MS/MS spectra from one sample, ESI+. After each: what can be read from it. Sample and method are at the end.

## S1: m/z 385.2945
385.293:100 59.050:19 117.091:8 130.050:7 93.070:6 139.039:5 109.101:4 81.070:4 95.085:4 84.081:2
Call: Fragments with one fitting formula: 130.050 C5H8NO3+, 109.101 C8H13+, 95.085 C7H11+, 93.070 C7H9+, 84.081 C5H10N+, 81.070 C6H9+, 59.050 C3H7O+. tR 3.3 min.

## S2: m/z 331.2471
277.215:100[C18H29O2+ (loss of 3 H2O)] 295.095:96 133.065:95[C9H9O+ (loss of C9H26O4)] 95.085:90[C7H11+] 121.101:81 135.117:75[C10H15+ (loss of C8H20O5)] 81.070:73[C6H9+] 277.085:68 149.060:67[C9H9O2+ (loss of C9H26O3)] 107.049:59[C7H7O+]
Call: Best ion formula, uncertain: C18H35O5+. tR 3.0 min.

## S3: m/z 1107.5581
141.018:100[C6H5O4+] 421.346:86[C30H45O+] 439.356:81[C30H47O2+] 85.028:79[C4H5O2+] 145.049:67[C6H9O4+] 163.060:57[C6H11O5+] 97.028:50[C5H5O2+] 95.085:41[C7H11+] 109.101:40[C8H13+] 127.039:38[C6H7O3+]
Call: Tentatively CC1(C)CC2C3=CCC4C5(C)CCC(OC6OC(C(=O)O)C(O)C(O)C6OC6OC(CO)C(O)C(O)C6OC6OC(CO)C(O)C(O)C6O)C(C)(CO)C5CCC4(C)C3(C)CCC2(C)C(OC2OCC(O)C(O)C2O)C1O or a related isomer (C53H86O24, [M+H]+). tR 3.1 min.
Structure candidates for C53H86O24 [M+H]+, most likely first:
- Soyasaponin A2, CC1(C)CC2C3=CCC4C5(C)CCC(OC6OC(C(=O)O)C(O)C(O)C6OC6OC(CO)C(O)C(O)C6O)C(C)(CO)C5CCC4(C)C3(C)CCC2(C)C(OC2OCC(O)C(OC3OC(CO)C(O)C(O)C3O)C2O)C1O: 0.30
- CC1(C)CC2C3=CCC4C5(C)CCC(OC6OC(C(=O)O)C(O)C(O)C6OC6OC(CO)C(O)C(O)C6O)C(C)(CO)C5CCC4(C)C3(C)CCC2(C)C(OC2OCC(O)C(O)C2OC2OC(CO)C(O)C(O)C2O)C1O: 0.12
- CC1(C)CC2C3=CCC4C5(C)CCC(OC6OC(C(=O)O)C(O)C(O)C6OC6OC(CO)C(O)C(O)C6OC6OC(CO)C(O)C(O)C6O)C(C)(CO)C5CCC4(C)C3(C)CCC2(C)C(OC2OCC(O)C(O)C2O)C1O: 0.06
- CC1(C)CC(O)C2(CO)C(O)CC3(C)C(=CCC4C5(C)CCC(OC6OC(C(=O)O)C(O)C(OC7OCC(O)C(O)C7OC7OC(CO)C(O)C(O)C7O)C6OC6OC(CO)C(O)C(O)C6O)C(C)(C)C5CCC43C)C2C1: 0.06
- something else: 0.46

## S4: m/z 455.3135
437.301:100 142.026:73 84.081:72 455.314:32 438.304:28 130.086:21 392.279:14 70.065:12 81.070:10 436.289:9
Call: Fragments with one fitting formula: 84.081 C5H10N+, 81.070 C6H9+, 70.065 C4H8N+. Often a marker: 84.081 (lysine or pipecolate immonium); isomers are possible. tR 3.2 min.

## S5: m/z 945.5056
141.018:100[C6H5O4+] 421.346:66[C30H45O+] 439.357:63[C30H47O2+] 85.028:41[C4H5O2+] 97.028:37[C5H5O2+] 95.085:37[C7H11+] 109.101:34[C8H13+] 163.060:29[C6H11O5+] 135.117:26[C10H15+] 149.132:25[C11H17+]
Call: Likely formula C47H76O19 ([M+H]+, ion C47H77O19+). tR 3.2 min.
Structure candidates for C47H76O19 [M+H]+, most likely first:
- Kudzusaponin SA2, CC1(C)CC2C3=CCC4C5(C)CCC(OC6OC(C(=O)O)C(O)C(O)C6OC6OC(CO)C(O)C(O)C6O)C(C)(CO)C5CCC4(C)C3(C)CCC2(C)C(OC2OCC(O)C(O)C2O)C1O: 0.15
- something else: 0.85

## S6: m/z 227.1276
163.112:100[C11H15O+ (loss of CH2O2 + H2O)] 227.128:89[precursor] 135.117:63[C10H15+ (loss of C2H4O4)] 95.085:30[C7H11+ (loss of C5H8O4)] 145.101:29[C11H13+ (loss of CH6O4)] 84.960:26 121.101:25 93.070:24[C7H9+ (loss of C5H10O4)] 107.085:23[C8H11+ (loss of C4H8O4)] 163.940:20
Call: Likely formula C12H18O4 ([M+H]+, ion C12H19O4+). tR 3.4 min.

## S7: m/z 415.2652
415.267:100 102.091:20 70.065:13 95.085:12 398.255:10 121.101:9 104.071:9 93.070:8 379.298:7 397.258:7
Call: Fragments with one fitting formula: 104.071 C4H10NO2+, 95.085 C7H11+, 93.070 C7H9+, 70.065 C4H8N+. Often a marker: 70.065 (proline immonium); isomers are possible. tR 3.3 min.

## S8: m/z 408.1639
355.117:100[C20H19O6+ (loss of 2 H2O + NH3)] 313.106:55[C18H17O5+ (loss of C2H9NO3)] 356.121:26 100.076:17 373.128:16[C20H21O7+ (loss of H2O + NH3)] 314.110:12 281.080:9[C17H13O4+ (loss of C3H13NO4)] 271.096:8[C16H15O4+ (loss of C4H11NO4)] 291.194:5 113.060:5[C6H9O2+]
Call: Likely formula C20H22O8 ([M+NH4]+, ion C20H26NO8+). tR 3.0 min.
Structure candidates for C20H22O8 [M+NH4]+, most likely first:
- COc1cc(CCC(=O)O)cc(-c2cc(CCC(=O)O)cc(OC)c2O)c1O: 0.43
- COc1ccc(-c2c(C(=O)O)cc(OC)c(OC)c2OC)c(CCC(=O)O)c1: 0.05
- something else: 0.52

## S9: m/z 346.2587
60.045:100[C2H6NO+] 346.258:19[precursor] 173.117:12[C9H17O3+ (loss of C9H19NO2)] 160.133:12[C8H18NO2+ (loss of C10H18O3)] 293.210:8[C18H29O3+ (loss of 2 H2O + NH3)] 155.107:7[C9H15O2+ (loss of C9H21NO3)] 275.200:7[C18H27O2+ (loss of H9NO3)] 232.154:7[C11H22NO4+ (loss of C7H14O)] 99.080:7[C6H11O+] 291.195:6
Call: Best ion formula, uncertain: C18H36NO5+. A better scan would help confirm this. tR 3.2 min.

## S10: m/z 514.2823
126.022:100[C2H8NO3S+] 335.236:99[C24H31O+ (loss of C2H13NO6S)] 353.247:51[C24H33O2+ (loss of C2H11NO5S)] 478.261:48[C26H40NO5S+ (loss of 2 H2O)] 317.226:37[C24H29+ (loss of C2H15NO7S)] 227.143:31[C16H19O+] 460.251:29[C26H38NO4S+ (loss of 3 H2O)] 336.240:27 496.273:23[C26H42NO6S+ (loss of H2O)] 479.265:21
Call: [M+H]+ of C26H43NO7S; best candidate, uncertain: 7-oxo-taurodeoxycholate, CC(CCC(=O)NCCS(=O)(=O)O)C1CCC2C3C(=O)CC4CC(O)CCC4(C)C3CC(O)C12C. tR 3.3 min.
Structure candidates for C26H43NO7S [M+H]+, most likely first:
- 7-oxo-taurodeoxycholate, CC(CCC(=O)NCCS(=O)(=O)O)C1CCC2C3C(=O)CC4CC(O)CCC4(C)C3CC(O)C12C: 0.53
- something else: 0.47

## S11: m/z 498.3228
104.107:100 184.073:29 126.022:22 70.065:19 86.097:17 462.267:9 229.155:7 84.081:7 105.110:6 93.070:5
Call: Fragments with one fitting formula: 104.107 C5H14NO+, 93.070 C7H9+, 86.097 C5H12N+, 84.081 C5H10N+, 70.065 C4H8N+. Often a marker: 104.107 (choline), 70.065 (proline immonium); isomers are possible. tR 3.0 min.

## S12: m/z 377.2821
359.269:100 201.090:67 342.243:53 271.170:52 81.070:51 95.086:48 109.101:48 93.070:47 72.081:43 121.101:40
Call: Fragments with one fitting formula: 109.101 C8H13+, 95.086 C7H11+, 93.070 C7H9+, 81.070 C6H9+, 72.081 C4H10N+. tR 3.2 min.

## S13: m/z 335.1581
285.122:100[C16H17N2O3+ (loss of CH6O2)] 257.128:89[C15H17N2O2+ (loss of C2H6O3)] 303.133:62[C16H19N2O4+ (loss of CH4O)] 286.126:22 243.112:20[C14H15N2O2+ (loss of C3H8O3)] 258.131:18 304.136:13 98.984:11 229.134:8[C14H17N2O+ (loss of C3H6O4)] 95.085:5[C7H11+]
Call: Best ion formula, uncertain: C17H23N2O5+. tR 3.0 min.

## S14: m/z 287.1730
270.148:100[C17H20NO2+ (loss of NH3)] 168.081:36[C12H10N+ (loss of C5H13NO2)] 224.143:27[C16H18N+ (loss of CH5NO2)] 210.128:26[C15H16N+ (loss of C2H7NO2)] 271.152:21 214.159:17[C15H20N+ (loss of C2H3NO2)] 144.081:11[C10H10N+ (loss of C7H13NO2)] 188.070:10[C11H10NO2+ (loss of C6H13N)] 287.175:9[precursor] 130.065:7[C9H8N+ (loss of C8H15NO2)]
Call: [M+H]+ of C17H22N2O2; best candidate, uncertain: CCCCCC1NC(C(=O)O)Cc2c1[nH]c1ccccc21. tR 3.1 min.
Structure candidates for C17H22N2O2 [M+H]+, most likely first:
- CCCCCC1NC(C(=O)O)Cc2c1[nH]c1ccccc21: 0.70
- something else: 0.30

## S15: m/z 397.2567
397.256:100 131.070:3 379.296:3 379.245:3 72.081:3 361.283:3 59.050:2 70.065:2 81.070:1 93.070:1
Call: Losses from the precursor: H2O to 379.245. Fragments with one fitting formula: 93.070 C7H9+, 81.070 C6H9+, 72.081 C4H10N+, 70.065 C4H8N+, 59.050 C3H7O+. Often a marker: 70.065 (proline immonium); isomers are possible. tR 3.3 min.

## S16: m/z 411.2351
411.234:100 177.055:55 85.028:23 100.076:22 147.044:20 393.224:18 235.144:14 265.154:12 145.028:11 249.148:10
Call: Losses from the precursor: H2O to 393.224. Fragments with one fitting formula: 85.028 C4H5O2+. tR 3.2 min.

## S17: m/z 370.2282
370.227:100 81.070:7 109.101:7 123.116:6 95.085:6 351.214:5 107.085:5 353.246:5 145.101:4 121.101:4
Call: Fragments with one fitting formula: 145.101 C11H13+, 123.116 C9H15+, 109.101 C8H13+, 107.085 C8H11+, 95.085 C7H11+, 81.070 C6H9+. tR 3.2 min.

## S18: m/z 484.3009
484.301:100[precursor] 110.071:47[C5H8N3+] 156.077:45[C6H10N3O2+] 140.068:16 438.295:12[C23H40N3O5+ (loss of CH2O2)] 84.081:7[C5H10N+] 355.043:5 95.060:5[C5H7N2+] 86.096:4[C5H12N+] 83.086:4[C6H11+]
Call: Likely formula C24H41N3O7 ([M+H]+, ion C24H42N3O7+). A better scan would help confirm this. tR 3.1 min.

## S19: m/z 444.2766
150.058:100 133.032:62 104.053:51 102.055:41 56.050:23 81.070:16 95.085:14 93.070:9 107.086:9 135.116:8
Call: Ranked ion formulas (unconfirmed): C23H42NO5S+, score 0.66. Under C23H42NO5S+: assigned ions: 150.058 C5H12NO2S+, 135.116 C10H15+, 133.032 C5H9O2S+, 107.086 C8H11+, 104.053 C4H10NS+, 102.055 C4H8NO2+, 95.085 C7H11+, 93.070 C7H9+, 81.070 C6H9+, 56.050 C3H6N+. tR 3.2 min.

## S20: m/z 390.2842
104.070:100 149.023:24[C8H5O3+] 86.060:20 390.284:15[precursor] 204.159:8[C10H22NO3+ (loss of C10H18O3)] 276.180:4[C13H26NO5+ (loss of C7H14O)] 71.086:4 105.074:3 70.065:3 355.116:3
Call: Best ion formula, uncertain: C20H40NO6+. This spectrum alone may not be enough to confirm it. tR 3.1 min.

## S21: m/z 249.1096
249.109:100[precursor] 134.032:5 87.044:4[C4H7O2+ (loss of C8H11NaO2)] 107.086:3[C8H11+ (loss of C4H7NaO4)] 81.070:3[C6H9+ (loss of C6H9NaO4)] 124.087:2 119.085:2[C9H11+ (loss of C3H7NaO4)] 133.100:2[C10H13+ (loss of C2H5NaO4)] 93.070:1[C7H9+ (loss of C5H9NaO4)] 121.101:1
Call: Best ion formula, uncertain: C12H18NaO4+. A better scan would help confirm this. tR 3.3 min.

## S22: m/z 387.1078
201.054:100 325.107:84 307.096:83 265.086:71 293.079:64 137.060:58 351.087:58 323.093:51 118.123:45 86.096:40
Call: Ranked ion formulas (unconfirmed): C21H15N4O4+, score 0.26. Losses from the precursor: 2 H2O to 351.087, CH2O2 + H2O to 323.093. Fragments with one fitting formula: 118.123 C6H16NO+, 86.096 C5H12N+. Often a marker: 86.096 (leucine or isoleucine immonium); isomers are possible. tR 3.3 min.

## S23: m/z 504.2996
144.065:100[C6H10NO3+] 104.053:58[C4H10NS+] 192.069:51[C7H14NO3S+] 146.063:51[C6H12NOS+] 150.058:38[C5H12NO2S+] 98.060:35[C5H8NO+] 174.058:27[C7H12NO2S+] 107.085:18[C8H11+] 145.101:17[C11H13+] 95.086:17[C7H11+]
Call: Likely formula C25H45NO7S ([M+H]+, ion C25H46NO7S+). tR 3.3 min.

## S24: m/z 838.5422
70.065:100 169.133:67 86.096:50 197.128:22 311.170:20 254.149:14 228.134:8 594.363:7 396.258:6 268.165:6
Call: Fragments with one fitting formula: 86.096 C5H12N+, 70.065 C4H8N+. Often a marker: 86.096 (leucine or isoleucine immonium), 70.065 (proline immonium); isomers are possible. tR 3.4 min.

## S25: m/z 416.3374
416.337:100[precursor] 102.091:28[C5H12NO+] 60.081:5[C3H10N+] 104.071:5[C4H10NO2+] 104.107:5[C5H14NO+] 86.060:5[C4H8NO+] 71.086:4[C5H11+] 97.101:3[C7H13+] 125.096:3[C8H13O+] 99.080:2[C6H11O+]
Call: Best ion formula, uncertain: C23H46NO5+. tR 3.4 min.

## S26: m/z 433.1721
433.173:100[precursor] 123.055:74[C6H7N2O+] 70.065:11[C4H8N+] 81.070:8[C6H9+] 69.070:7[C5H9+] 125.096:7[C8H13O+] 95.085:7[C7H11+] 107.085:7[C8H11+] 86.096:6[C5H12N+] 109.101:6[C8H13+]
Call: [M+Na]+ of C23H26N2O5; best candidate, uncertain: COc1cc(C=CC(=O)NCCCCNC(=O)C=Cc2ccc(O)cc2)ccc1O. Likely class: Cinnamic acids and derivatives. This ion alone may not settle the call. tR 3.1 min.

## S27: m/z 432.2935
120.065:100[C4H10NO3+] 146.081:80[C6H12NO3+] 118.086:45[C5H12NO2+] 74.060:33[C3H8NO+] 102.055:32[C4H8NO2+] 128.071:21[C6H10NO2+] 432.294:12[precursor] 125.096:11[C8H13O+] 123.055:11 87.044:9[C4H7O2+]
Call: Best ion formula, uncertain: C22H42NO7+. A better scan would help confirm this. tR 3.3 min.

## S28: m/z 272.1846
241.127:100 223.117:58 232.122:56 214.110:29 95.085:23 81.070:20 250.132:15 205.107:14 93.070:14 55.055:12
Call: Likely formula C14H22O4 ([M+NH4]+, ion C14H26NO4+). Much of the strong signal is not assigned to this ion. tR 3.3 min.

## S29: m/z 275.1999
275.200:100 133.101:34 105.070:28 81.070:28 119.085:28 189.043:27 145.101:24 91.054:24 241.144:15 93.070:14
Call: Fragments with one fitting formula: 145.101 C11H13+, 133.101 C10H13+, 119.085 C9H11+, 105.070 C8H9+, 93.070 C7H9+, 91.054 C7H7+, 81.070 C6H9+. Often a marker: 91.054 (benzyl or tropylium); isomers are possible. tR 3.2 min.

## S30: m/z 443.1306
248.065:100[C11H13NaO5+•] 177.054:87[C10H9O3+] 443.130:46[precursor] 267.170:24 145.028:21[C9H5O2+] 118.086:15 249.069:15 148.112:14 178.057:12 189.052:9[C9H10NaO3+]
Call: Likely formula C21H24O9 ([M+Na]+, ion C21H24NaO9+). A better scan would help confirm this. tR 3.0 min.

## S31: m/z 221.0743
221.074:100[precursor] 177.048:8[C9H9N2S+ (loss of C2H4O)] 119.049:5[C8H7O+ (loss of C3H6N2S)] 178.123:5 58.066:4[C3H8N+ (loss of C8H5NOS)] 90.977:3 163.039:2 91.054:2[C7H7+ (loss of C4H6N2OS)] 135.044:1 150.037:1[C8H8NS+ (loss of C3H5NO)]
Call: Best ion formula, uncertain: C11H13N2OS+. This spectrum alone may not be enough to confirm it. tR 3.4 min.
Structure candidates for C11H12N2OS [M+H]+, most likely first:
- 2-(4-Morpholinyl)benzothiazole, c1ccc2sc(N3CCOCC3)nc2c1: 0.33
- something else: 0.67

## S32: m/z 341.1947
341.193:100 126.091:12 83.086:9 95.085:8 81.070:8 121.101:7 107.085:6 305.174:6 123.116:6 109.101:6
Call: Losses from the precursor: 2 H2O to 305.174. Fragments with one fitting formula: 123.116 C9H15+, 109.101 C8H13+, 107.085 C8H11+, 95.085 C7H11+, 83.086 C6H11+, 81.070 C6H9+. tR 3.2 min.

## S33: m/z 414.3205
414.321:100[precursor] 102.091:25[C5H12NO+] 70.065:17[C4H8N+] 81.070:11[C6H9+] 104.107:10[C5H14NO+] 95.085:10[C7H11+] 379.297:9 104.070:9[C4H10NO2+] 397.255:8 86.060:8[C4H8NO+]
Call: Best ion formula, uncertain: C23H44NO5+. tR 3.3 min.

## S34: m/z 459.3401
295.226:100[C18H31O3+ (loss of C6H16N2O3)] 255.206:61[C14H27N2O2+] 84.081:50[C5H10N+] 327.227:34[C17H31N2O4+ (loss of C7H16O2)] 130.086:34[C6H12NO2+] 103.039:25[C4H7O3+] 277.216:21 296.229:20 459.342:17[precursor] 173.129:15[C8H17N2O2+]
Call: Likely formula C24H46N2O6 ([M+H]+, ion C24H47N2O6+). tR 3.1 min.

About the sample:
Species: Mus musculus
MS platform: Q Exactive
Preparation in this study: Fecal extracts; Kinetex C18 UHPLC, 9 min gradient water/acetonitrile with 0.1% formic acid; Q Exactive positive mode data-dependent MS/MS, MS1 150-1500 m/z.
Material: feces
Strain: C57BL/6N
Method: C18 UHPLC, Q Exactive, positive mode
Title: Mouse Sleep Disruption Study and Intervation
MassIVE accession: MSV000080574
